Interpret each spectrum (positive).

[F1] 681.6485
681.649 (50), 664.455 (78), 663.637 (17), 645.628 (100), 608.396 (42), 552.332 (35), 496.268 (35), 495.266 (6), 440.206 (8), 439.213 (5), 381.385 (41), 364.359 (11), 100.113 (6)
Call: The ion is C42H85N2O4+. A better scan would help confirm this. RT 657 s.

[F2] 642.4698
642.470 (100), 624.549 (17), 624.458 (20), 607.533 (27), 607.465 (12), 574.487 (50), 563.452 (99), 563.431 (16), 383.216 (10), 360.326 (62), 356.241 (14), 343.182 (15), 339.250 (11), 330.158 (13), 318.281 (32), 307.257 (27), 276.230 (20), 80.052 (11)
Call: Best ion formula, uncertain: C34H69NNaO6S+. Another ion of the same compound would help confirm this. RT 646 s.
Fragment ions: 339.250 C18H36NaO4+ | 356.241 C17H35NNaO5+ | 360.326 C22H43NNaO+ | 574.487 C33H68NO4S+ (CHNaO2 lost) | 624.458 C34H67NNaO5S+ (H2O lost) | 642.470 precursor

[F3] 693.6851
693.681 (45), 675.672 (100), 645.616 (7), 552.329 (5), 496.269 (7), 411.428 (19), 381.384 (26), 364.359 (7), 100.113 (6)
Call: Best ion formula, uncertain: C44H89N2O3+. RT 657 s.
Fragment ions: 100.113 C6H14N+ | 364.359 C24H46NO+ | 381.384 C24H49N2O+ | 411.428 C26H55N2O+ | 675.672 C44H87N2O2+ (H2O lost) | 693.681 precursor

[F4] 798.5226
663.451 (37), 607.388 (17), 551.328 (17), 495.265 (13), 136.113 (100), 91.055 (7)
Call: Best ion formula, uncertain: C41H78NNaO10P+. Another ion of the same compound would help confirm this. RT 651 s.
Fragment ions: 91.055 C7H7+ | 136.113 C9H14N+ | 495.265 C21H45NaO9P+ | 551.328 C25H53NaO9P+

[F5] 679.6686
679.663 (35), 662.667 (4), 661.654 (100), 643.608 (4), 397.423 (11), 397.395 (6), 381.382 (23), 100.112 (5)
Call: Best ion formula, uncertain: C43H87N2O3+. RT 643 s.
Fragment ions: 100.112 C6H14N+ | 381.382 C24H49N2O+ | 661.654 C43H85N2O2+ (H2O lost)

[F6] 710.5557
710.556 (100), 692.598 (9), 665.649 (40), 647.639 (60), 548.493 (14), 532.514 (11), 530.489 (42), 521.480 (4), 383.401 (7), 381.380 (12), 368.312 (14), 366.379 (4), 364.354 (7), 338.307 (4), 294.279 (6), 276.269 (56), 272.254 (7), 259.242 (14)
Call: The ion is C41H76NO8+. RT 643 s.

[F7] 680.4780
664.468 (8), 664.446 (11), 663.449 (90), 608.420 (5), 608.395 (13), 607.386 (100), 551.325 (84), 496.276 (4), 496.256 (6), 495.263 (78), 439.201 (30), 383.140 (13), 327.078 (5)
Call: [M+NH4]+ of C42H63O4P, probably Tris(2,4-di-tert-butylphenyl)phosphate, CC(C)(C)c1ccc(OP(=O)(Oc2ccc(C(C)(C)C)cc2C(C)(C)C)Oc2ccc(C(C)(C)C)cc2C(C)(C)C)c(C(C)(C)C)c1. Likely class: Organic phosphoric acids and derivatives. RT 652 s.
Fragment ions: 383.140 C22H24O4P+ | 439.201 C26H32O4P+ | 495.263 C30H40O4P+ | 551.325 C34H48O4P+ | 607.386 C38H56O4P+ (C4H11N lost) | 608.420 C38H59NO3P+ (C4H8O lost) | 663.449 C42H64O4P+ (NH3 lost) | 664.446 C41H63NO4P+ (CH4 lost)
Possible structures for C42H63O4P [M+NH4]+ (probability): Tris(2,4-di-tert-butylphenyl)phosphate, CC(C)(C)c1ccc(OP(=O)(Oc2ccc(C(C)(C)C)cc2C(C)(C)C)Oc2ccc(C(C)(C)C)cc2C(C)(C)C)c(C(C)(C)C)c1, p=71% | tris(3,5-ditert-butylphenyl) phosphate, CC(C)(C)c1cc(OP(=O)(Oc2cc(C(C)(C)C)cc(C(C)(C)C)c2)Oc2cc(C(C)(C)C)cc(C(C)(C)C)c2)cc(C(C)(C)C)c1, p=4% | something else, p=25%

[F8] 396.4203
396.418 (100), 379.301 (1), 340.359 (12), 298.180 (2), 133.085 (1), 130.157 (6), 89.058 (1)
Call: C26H54NO+; most likely C26H53NO as [M+H]+. No structure assigned. Likely class: Fatty Acyls. A better scan would help confirm this. RT 648 s.
Fragment ions: 340.359 C22H46NO+ (C4H8 lost) | 396.418 precursor
Possible structures for C26H53NO [M+H]+ (probability): N,N-dibutyloctadecanamide, CCCCCCCCCCCCCCCCCC(=O)N(CCCC)CCCC, p=21% | N,N-bis(2-methylpropyl)octadecanamide, CCCCCCCCCCCCCCCCCC(=O)N(CC(C)C)CC(C)C, p=19% | N,N-di(butan-2-yl)octadecanamide, CCCCCCCCCCCCCCCCCC(=O)N(C(C)CC)C(C)CC, p=4% | something else, p=56%

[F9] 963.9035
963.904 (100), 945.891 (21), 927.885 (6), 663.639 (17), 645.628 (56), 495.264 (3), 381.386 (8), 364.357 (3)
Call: Mass differences fit H2O to 945.891, 2 H2O to 927.885. No confident formula. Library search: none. RT 650 s.

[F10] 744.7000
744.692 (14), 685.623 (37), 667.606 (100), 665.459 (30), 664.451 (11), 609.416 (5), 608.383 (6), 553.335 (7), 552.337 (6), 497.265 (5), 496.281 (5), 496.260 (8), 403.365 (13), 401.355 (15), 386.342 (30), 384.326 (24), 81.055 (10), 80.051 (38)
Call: Mass differences fit C3H9N to 685.623. Small ions: 80.051 C5H6N+. No confident formula. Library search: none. RT 656 s.

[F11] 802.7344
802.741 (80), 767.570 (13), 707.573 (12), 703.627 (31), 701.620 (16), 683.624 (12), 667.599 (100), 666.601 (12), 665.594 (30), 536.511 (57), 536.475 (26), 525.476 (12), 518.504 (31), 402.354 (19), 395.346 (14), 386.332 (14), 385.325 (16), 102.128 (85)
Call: Small ions: 102.128 C6H16N+. No confident formula. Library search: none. RT 645 s.

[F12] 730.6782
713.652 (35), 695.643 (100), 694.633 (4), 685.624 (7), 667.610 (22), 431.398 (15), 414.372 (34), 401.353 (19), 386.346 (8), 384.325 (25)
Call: Mass differences fit NH3 to 713.652, H2O + NH3 to 695.643. Ranked ion formulas (unconfirmed): C46H88N3O3+ (100% of fragment height). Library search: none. RT 655 s.

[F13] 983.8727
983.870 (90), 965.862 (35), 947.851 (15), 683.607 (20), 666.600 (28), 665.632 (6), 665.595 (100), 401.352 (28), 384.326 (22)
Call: Mass differences fit H2O to 965.862, 2 H2O to 947.851. No confident formula. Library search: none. RT 649 s.

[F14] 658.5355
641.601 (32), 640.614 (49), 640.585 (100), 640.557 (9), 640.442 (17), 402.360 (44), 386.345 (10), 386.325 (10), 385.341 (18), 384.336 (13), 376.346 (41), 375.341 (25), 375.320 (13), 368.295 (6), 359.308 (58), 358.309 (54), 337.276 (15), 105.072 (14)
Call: Best ion formula, uncertain: C41H72NO5+. A better scan would help confirm this. Some main peaks are unassigned, so the spectrum may be mixed. RT 647 s.

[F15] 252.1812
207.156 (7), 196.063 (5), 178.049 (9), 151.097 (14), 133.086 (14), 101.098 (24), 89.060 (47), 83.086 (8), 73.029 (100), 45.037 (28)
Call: [M+NH4]+ of C11H22O5; best candidate, uncertain: 2-[2-(2-butoxyethoxy)ethoxy]ethyl formate, CCCCOCCOCCOCCOC=O. Likely class: Carboxylic acids and derivatives. RT 643 s.
Fragment ions: 73.029 C3H5O2+ | 83.086 C6H11+ | 89.060 C4H9O2+ | 133.086 C6H13O3+ | 151.097 C6H15O4+
Possible structures for C11H22O5 [M+NH4]+ (probability): 2-[2-(2-butoxyethoxy)ethoxy]ethyl formate, CCCCOCCOCCOCCOC=O, p=53% | something else, p=47%

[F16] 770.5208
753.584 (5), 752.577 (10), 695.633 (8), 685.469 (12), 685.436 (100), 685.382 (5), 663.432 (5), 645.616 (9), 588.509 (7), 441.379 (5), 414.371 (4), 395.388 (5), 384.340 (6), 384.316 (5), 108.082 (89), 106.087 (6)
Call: Small ions: 108.082 C7H10N+, 106.087 C4H12NO2+. No confident formula. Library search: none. RT 656 s.

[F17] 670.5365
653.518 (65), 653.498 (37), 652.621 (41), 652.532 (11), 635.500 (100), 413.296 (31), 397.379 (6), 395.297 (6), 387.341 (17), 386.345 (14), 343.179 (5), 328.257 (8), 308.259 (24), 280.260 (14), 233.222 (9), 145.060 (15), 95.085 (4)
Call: [M+NH4]+ of C37H68N2O7; a weak lead is CC(C)CCCCCCCC=CCCC(=O)OC(CCCCCCCCCCCC(C)C)CC(=O)NCC(=O)NC(CO)C(=O)O or something close to it. RT 643 s.

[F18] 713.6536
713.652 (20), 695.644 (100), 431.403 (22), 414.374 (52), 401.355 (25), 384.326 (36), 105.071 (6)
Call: Best ion formula, uncertain: C46H85N2O3+. RT 654 s.
Fragment ions: 105.071 C8H9+ | 384.326 C26H42NO+ | 401.355 C26H45N2O+ | 414.374 C28H48NO+ | 431.403 C28H51N2O+ | 695.644 C46H83N2O2+ (H2O lost) | 713.652 precursor

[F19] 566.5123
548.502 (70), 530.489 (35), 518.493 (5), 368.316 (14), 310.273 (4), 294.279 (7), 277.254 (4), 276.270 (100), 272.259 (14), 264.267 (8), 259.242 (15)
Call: C35H68NO4+; most likely C35H67NO4 as [M+H]+. No structure assigned. RT 657 s.
Fragment ions: 259.242 C19H31+ | 264.267 C18H34N+ | 272.259 C16H34NO2+ | 276.270 C19H34N+ | 277.254 C19H33O+ | 294.279 C19H36NO+ | 310.273 C19H36NO2+ | 368.316 C22H42NO3+ | 518.493 C34H64NO2+ (CH4O2 lost) | 530.489 C35H64NO2+ (2 H2O lost) | 548.502 C35H66NO3+ (H2O lost)

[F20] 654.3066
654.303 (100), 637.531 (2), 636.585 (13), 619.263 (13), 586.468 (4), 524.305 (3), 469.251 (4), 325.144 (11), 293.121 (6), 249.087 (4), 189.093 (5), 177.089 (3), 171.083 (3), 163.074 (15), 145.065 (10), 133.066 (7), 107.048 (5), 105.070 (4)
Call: No confident formula. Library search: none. RT 643 s.

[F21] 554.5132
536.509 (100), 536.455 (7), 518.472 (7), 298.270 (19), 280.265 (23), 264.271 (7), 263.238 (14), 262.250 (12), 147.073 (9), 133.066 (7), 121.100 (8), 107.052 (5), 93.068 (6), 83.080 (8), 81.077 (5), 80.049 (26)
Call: C34H68NO4+; most likely C34H67NO4 as [M+H]+. No structure assigned. RT 643 s.
Fragment ions: 80.049 C5H6N+ | 121.100 C9H13+ | 133.066 C9H9O+ | 263.238 C18H31O+ | 264.271 C18H34N+ | 280.265 C18H34NO+ | 536.509 C34H66NO3+ (H2O lost)

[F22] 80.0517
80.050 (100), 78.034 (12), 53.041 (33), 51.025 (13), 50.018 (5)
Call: The ion is C5H6N+. RT 642 s.

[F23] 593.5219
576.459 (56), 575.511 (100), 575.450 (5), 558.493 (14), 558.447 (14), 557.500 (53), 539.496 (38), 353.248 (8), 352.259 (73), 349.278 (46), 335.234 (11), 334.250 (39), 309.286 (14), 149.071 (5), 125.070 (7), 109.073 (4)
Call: Mass differences fit H2O to 575.511, 2 H2O to 557.500. No confident formula. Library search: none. RT 649 s.

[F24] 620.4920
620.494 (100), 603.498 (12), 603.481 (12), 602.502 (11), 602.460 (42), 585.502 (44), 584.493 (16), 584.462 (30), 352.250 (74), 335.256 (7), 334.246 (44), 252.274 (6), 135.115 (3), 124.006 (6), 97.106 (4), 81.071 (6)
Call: Best ion formula, uncertain: C37H66NO6+. A better scan would help confirm this. RT 650 s.
Fragment ions: 81.071 C6H9+ | 335.256 C21H35O3+ | 352.250 C20H34NO4+ | 584.462 C37H62NO4+ (2 H2O lost) | 620.494 precursor

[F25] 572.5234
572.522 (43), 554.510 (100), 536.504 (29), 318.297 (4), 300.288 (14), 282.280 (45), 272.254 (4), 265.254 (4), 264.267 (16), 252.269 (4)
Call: A weak lead: Cer 34:0;O4, C34H69NO5, [M+H]+. RT 654 s.
Fragment ions: 252.269 C17H34N+ | 264.267 C18H34N+ | 265.254 C18H33O+ | 282.280 C18H36NO+ | 300.288 C18H38NO2+ | 536.504 C34H66NO3+ (2 H2O lost) | 554.510 C34H68NO4+ (H2O lost) | 572.522 precursor

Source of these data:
Source given for the study: unidentified soil organisms
Mass spectrometer: TripleTOF 5600
Study design: Untargeted metabolomics of soil samples was used to study how soil metabolites change under different nitrogen deposition conditions.
This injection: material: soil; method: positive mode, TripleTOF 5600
Project: Nitrogen deposition soil samples
Keywords: untargeted soil metabolomics
